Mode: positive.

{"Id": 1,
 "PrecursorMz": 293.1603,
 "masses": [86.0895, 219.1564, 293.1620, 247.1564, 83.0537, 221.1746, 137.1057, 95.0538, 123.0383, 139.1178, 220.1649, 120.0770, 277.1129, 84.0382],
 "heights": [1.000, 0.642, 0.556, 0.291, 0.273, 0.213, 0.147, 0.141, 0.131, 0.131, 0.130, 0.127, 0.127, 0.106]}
Composition C14H21N4O3+; not identified further. This scan alone may not settle the call. Retention time: 0.9 min.

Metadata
Study organism: Homo sapiens
Acquired on: maXis
Study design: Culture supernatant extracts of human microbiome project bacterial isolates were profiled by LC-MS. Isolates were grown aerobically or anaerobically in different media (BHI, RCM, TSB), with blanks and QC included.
Strain: Pseudomonas sp. HPB0071
Material: culture supernatant
Setting: aerobic
Extract: SPE, 100% methanol elution
Medium: tryptic soy broth
Method: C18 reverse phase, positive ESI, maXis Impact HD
Study: HMP cultures full set
Repository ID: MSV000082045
